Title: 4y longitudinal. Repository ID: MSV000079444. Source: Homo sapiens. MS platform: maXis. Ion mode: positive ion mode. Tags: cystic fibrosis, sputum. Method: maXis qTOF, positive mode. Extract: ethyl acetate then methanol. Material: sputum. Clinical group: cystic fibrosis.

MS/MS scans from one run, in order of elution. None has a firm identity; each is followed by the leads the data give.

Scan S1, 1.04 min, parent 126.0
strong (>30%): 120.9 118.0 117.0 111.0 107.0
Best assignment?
Reads as inorganic or metal-containing ion.

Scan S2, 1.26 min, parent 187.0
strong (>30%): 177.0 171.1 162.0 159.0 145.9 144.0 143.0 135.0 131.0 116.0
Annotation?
Reads as inorganic or metal-containing ion.

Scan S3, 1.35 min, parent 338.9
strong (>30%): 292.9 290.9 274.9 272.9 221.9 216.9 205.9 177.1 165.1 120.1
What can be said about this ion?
Reads as inorganic or metal-containing ion.

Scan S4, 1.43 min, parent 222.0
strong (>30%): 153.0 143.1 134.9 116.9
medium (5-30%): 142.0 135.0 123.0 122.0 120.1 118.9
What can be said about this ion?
Reads as inorganic or metal-containing ion.

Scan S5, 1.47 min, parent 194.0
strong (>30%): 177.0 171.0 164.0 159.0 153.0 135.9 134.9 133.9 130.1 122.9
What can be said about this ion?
Reads as inorganic or metal-containing ion.

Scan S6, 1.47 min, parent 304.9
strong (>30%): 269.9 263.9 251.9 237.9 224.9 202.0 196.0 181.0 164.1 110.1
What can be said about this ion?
Reads as inorganic or metal-containing ion.

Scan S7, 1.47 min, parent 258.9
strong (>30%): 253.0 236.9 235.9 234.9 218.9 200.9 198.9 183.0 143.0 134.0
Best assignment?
Reads as inorganic or metal-containing ion.

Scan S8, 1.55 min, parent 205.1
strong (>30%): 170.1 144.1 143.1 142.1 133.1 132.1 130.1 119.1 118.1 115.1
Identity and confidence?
Composition C11H13N2O2+; not identified further.

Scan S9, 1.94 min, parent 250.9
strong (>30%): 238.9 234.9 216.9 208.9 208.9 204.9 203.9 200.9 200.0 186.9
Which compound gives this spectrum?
Reads as inorganic or metal-containing ion.

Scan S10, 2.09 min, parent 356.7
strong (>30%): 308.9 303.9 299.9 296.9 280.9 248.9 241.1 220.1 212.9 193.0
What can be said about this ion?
Reads as inorganic or metal-containing ion.

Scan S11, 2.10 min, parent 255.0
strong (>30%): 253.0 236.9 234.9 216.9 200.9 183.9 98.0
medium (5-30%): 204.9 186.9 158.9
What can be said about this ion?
Reads as inorganic or metal-containing ion.

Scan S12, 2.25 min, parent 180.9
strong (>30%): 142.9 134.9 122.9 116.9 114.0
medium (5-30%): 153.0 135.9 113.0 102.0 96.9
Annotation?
Reads as inorganic or metal-containing ion.

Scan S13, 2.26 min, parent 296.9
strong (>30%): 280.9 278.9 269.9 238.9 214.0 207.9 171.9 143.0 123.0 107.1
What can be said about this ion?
Reads as inorganic or metal-containing ion.

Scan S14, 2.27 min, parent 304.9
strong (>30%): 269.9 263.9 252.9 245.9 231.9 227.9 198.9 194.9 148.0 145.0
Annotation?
Reads as inorganic or metal-containing ion.

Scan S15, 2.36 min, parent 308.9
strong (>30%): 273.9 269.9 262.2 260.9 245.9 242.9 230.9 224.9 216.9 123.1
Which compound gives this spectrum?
Reads as inorganic or metal-containing ion.

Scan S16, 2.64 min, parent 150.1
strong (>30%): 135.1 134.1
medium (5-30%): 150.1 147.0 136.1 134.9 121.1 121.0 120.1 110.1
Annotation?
Tentative composition C10H16N+. This scan alone may not settle the call.

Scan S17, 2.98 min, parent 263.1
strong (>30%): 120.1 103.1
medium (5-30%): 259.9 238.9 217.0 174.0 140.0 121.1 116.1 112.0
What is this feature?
Tentative composition C14H19N2O3+.

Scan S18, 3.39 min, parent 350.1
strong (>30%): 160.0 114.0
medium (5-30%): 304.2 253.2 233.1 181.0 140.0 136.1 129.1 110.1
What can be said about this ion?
Tentatively Ampicillin, CC1(C)SC2C(NC(=O)C(N)c3ccccc3)C(=O)N2C1C(=O)O or a related isomer (C16H19N3O4S, [M+H]+).

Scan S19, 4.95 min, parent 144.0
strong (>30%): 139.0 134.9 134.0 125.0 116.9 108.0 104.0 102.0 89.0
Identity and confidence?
Reads as inorganic or metal-containing ion.

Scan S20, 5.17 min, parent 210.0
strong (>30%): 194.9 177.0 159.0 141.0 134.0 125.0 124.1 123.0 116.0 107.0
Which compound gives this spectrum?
Reads as inorganic or metal-containing ion.

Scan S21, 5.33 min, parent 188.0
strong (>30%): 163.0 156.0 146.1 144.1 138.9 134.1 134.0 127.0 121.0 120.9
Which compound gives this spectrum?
Reads as inorganic or metal-containing ion.

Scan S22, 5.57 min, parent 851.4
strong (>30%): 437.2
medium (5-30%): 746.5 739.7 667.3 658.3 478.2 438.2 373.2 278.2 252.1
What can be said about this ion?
Tentative composition C48H60NaO12+. This scan alone may not settle the call.

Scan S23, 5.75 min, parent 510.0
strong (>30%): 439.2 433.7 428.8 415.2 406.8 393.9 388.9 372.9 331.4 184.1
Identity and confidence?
Reads as inorganic or metal-containing ion.

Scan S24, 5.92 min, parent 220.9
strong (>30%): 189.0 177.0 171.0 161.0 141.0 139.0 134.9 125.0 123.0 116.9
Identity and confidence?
Reads as inorganic or metal-containing ion.

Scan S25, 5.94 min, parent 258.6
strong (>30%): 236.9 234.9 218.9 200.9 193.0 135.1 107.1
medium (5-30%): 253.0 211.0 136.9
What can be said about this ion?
Reads as inorganic or metal-containing ion.

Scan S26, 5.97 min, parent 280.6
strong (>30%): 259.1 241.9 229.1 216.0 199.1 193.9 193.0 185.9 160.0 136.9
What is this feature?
Reads as inorganic or metal-containing ion.

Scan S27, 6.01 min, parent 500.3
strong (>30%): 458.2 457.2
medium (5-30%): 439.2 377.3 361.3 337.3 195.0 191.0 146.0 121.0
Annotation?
Tentative composition C23H44NNaO7P+.

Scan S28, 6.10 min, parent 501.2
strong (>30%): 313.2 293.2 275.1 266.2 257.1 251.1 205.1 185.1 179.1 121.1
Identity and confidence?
Likely Fluticasone propionate, CCC(=O)OC1(C(=O)SCF)C(C)CC2C3CC(F)C4=CC(=O)C=CC4(C)C3(F)C(O)CC21C (C25H31F3O5S, [M+H]+). Likely class: Steroids and steroid derivatives.
Structure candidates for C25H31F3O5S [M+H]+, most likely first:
78% Fluticasone propionate, CCC(=O)OC1(C(=O)SCF)C(C)CC2C3CC(F)C4=CC(=O)C=CC4(C)C3(F)C(O)CC21C
5% CCC(=O)OC1(C(=S)OCF)C(C)CC2C3CC(F)C4=CC(=O)C=CC4(C)C3(F)C(O)CC21C
17% something else

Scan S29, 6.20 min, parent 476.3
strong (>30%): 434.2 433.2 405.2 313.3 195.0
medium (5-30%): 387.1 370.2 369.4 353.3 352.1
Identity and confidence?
Tentatively the lipid LPE 16:0 (C21H44NO7P, [M+Na]+).

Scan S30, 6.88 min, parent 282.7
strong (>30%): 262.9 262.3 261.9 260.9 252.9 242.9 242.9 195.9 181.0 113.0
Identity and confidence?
Reads as inorganic or metal-containing ion.

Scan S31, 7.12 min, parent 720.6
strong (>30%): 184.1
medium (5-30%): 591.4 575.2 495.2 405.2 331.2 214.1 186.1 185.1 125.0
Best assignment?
Likely the lipid PC O-32:0 (C40H82NO7P, [M+H]+).

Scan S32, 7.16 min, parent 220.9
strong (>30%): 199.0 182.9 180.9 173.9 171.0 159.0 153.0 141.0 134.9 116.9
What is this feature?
Reads as inorganic or metal-containing ion.

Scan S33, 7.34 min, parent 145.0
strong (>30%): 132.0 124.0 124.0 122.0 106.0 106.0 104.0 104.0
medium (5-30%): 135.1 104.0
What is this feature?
Tentative composition C5H2N2NaS+. This spectrum alone may not be enough to confirm it.

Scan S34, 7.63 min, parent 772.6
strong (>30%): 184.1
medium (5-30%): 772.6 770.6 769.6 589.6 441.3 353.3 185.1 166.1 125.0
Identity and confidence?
Tentative composition C44H87NO7P+.
